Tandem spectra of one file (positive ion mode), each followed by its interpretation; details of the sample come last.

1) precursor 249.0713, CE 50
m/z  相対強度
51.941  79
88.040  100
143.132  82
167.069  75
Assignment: Ion formula C8H13N2O7+; adduct and structure open. A better scan would help confirm this. Much of the strong signal is not assigned to this ion. Observed at 13.3 min.

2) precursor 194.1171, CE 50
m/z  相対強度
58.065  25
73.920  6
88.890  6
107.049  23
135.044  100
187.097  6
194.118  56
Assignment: Mass differences fit C3H9N to 135.044. Small ions: 107.049 C7H7O+, 58.065 C3H8N+. Observed at 13.3 min.

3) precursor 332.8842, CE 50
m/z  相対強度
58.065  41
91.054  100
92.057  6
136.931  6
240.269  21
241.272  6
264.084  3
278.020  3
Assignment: Small ions: 91.054 C7H7+, 58.065 C3H8N+. Often a marker: 91.054 (benzyl or tropylium); isomers are possible. The spectrum may be mixed. Observed at 13.3 min.

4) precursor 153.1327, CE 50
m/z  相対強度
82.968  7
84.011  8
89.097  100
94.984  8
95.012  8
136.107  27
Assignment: Mass differences fit NH3 to 136.107. Observed at 13.3 min.

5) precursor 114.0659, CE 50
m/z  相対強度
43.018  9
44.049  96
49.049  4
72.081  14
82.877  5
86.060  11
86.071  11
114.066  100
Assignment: Likely Creatinine, CN1CC(=O)NC1=N (C4H7N3O, [M+H]+). Estimated probability 0.87. Observed at 13.3 min.
Peaks:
  43.018 C2H3O+ (loss of C2H5N3)
  44.049 C2H6N+ (loss of C2H2N2O)
  86.071 C3H8N3+ (loss of CO)
  114.066 C4H8N3O+ (precursor)
Chance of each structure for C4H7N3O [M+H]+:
  Creatinine, CN1CC(=O)NC1=N, p=0.87
  none of these, p=0.13

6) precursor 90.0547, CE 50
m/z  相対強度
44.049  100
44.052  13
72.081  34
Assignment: Likely formula C3H7NO2 ([M+H]+, ion C3H8NO2+). Estimated probability 0.76. Observed at 13.3 min.
Peaks:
  44.049 C2H6N+ (loss of CH2O2)
Chance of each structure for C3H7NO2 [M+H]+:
  Alanine, CC(N)C(=O)O, p=0.14
  none of these, p=0.86

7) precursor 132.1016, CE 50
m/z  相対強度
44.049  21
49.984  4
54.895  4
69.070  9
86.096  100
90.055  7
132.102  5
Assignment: Likely Leucine, CC(C)CC(N)C(=O)O or a close isomer (C6H13NO2, [M+H]+). Estimated probability 0.81. Observed at 13.3 min.
Peaks:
  44.049 C2H6N+ (loss of C4H8O2)
  69.070 C5H9+ (loss of CH5NO2)
  86.096 C5H12N+ (loss of CH2O2)
  90.055 C3H8NO2+ (loss of C3H6)
  132.102 C6H14NO2+ (precursor)
Chance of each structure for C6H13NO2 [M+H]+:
  Leucine, CC(C)CC(N)C(=O)O, p=0.81
  none of these, p=0.19

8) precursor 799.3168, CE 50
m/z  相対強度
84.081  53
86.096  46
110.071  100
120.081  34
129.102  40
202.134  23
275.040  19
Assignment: Small ions: 129.102 C6H13N2O+, 120.081 C8H10N+, 110.071 C5H8N3+, 86.096 C5H12N+, 84.081 C5H10N+. Often a marker: 120.081 (phenylalanine immonium), 110.071 (histidine immonium), 86.096 (leucine or isoleucine immonium); isomers are possible. The spectrum may be mixed. Observed at 13.3 min.

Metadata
Acquired on: Thermo Orbitrap Exploris 240
This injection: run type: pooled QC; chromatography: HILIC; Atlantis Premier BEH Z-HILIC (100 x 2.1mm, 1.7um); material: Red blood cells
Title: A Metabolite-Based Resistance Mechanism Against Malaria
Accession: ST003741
